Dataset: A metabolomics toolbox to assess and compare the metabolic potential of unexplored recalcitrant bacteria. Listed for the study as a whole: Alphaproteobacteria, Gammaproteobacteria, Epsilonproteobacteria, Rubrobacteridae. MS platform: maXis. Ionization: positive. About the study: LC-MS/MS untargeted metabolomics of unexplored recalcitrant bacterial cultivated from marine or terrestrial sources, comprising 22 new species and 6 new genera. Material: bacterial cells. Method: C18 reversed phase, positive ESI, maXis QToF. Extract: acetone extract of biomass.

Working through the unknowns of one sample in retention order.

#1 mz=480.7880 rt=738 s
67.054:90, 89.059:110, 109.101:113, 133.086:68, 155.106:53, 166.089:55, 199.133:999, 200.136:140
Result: By mass alone: 109.101 C8H13+, 89.059 C4H9O2+, 67.054 C5H7+.

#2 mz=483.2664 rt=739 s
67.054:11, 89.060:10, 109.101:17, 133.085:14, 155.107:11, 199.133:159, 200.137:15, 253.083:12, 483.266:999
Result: By mass alone: 109.101 C8H13+, 89.060 C4H9O2+, 67.054 C5H7+.

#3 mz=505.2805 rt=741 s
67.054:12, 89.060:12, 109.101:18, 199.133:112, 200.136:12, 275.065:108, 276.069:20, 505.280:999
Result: By mass alone: 109.101 C8H13+, 89.060 C4H9O2+, 67.054 C5H7+.

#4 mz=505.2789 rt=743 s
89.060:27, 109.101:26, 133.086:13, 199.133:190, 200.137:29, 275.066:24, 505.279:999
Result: By mass alone: 109.101 C8H13+, 89.060 C4H9O2+.

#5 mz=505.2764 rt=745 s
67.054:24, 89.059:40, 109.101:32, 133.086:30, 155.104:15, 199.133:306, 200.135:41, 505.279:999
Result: By mass alone: 109.101 C8H13+, 89.059 C4H9O2+.

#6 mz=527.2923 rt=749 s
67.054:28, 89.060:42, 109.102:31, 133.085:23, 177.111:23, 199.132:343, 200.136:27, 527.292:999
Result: By mass alone: 109.102 C8H13+, 89.060 C4H9O2+, 67.054 C5H7+.

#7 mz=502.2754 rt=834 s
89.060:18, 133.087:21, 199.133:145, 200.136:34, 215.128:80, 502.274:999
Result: By mass alone: 133.087 C6H13O3+, 89.060 C4H9O2+.

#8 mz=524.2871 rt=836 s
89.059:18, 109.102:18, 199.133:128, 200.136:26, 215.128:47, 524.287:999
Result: By mass alone: 109.102 C8H13+, 89.059 C4H9O2+.

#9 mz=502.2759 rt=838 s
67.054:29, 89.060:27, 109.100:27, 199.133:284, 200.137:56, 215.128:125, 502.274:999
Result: By mass alone: 89.060 C4H9O2+, 67.054 C5H7+.

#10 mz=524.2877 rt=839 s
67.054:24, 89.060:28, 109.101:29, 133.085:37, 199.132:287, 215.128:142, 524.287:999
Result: Formula candidates: C27H42NO9+ (score 0.31, explains 100%). By mass alone: 109.101 C8H13+, 89.060 C4H9O2+, 67.054 C5H7+.

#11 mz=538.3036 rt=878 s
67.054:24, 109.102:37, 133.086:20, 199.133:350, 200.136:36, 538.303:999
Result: By mass alone: 109.102 C8H13+, 67.054 C5H7+.

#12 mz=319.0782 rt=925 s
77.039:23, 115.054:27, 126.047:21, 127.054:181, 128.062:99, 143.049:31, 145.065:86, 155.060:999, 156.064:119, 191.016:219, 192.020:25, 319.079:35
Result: Best ion formula, uncertain: C20H15O2S+. Much of the strong signal is not assigned to this ion.

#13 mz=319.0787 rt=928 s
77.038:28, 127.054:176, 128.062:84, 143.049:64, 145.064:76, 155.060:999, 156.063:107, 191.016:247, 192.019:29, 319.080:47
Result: Best ion formula, uncertain: C20H15O2S+. Much of the strong signal is not assigned to this ion.

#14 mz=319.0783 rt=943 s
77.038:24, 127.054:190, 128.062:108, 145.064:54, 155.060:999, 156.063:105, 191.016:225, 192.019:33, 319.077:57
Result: Best ion formula, uncertain: C20H15O2S+. Much of the strong signal is not assigned to this ion.

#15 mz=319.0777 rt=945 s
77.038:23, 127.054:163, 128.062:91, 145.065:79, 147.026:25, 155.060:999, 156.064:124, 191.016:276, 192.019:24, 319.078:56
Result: Best ion formula, uncertain: C20H15O2S+. Much of the strong signal is not assigned to this ion.

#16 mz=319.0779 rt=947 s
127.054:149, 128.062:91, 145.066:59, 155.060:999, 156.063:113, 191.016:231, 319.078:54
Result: Best ion formula, uncertain: C20H15O2S+. Much of the strong signal is not assigned to this ion.
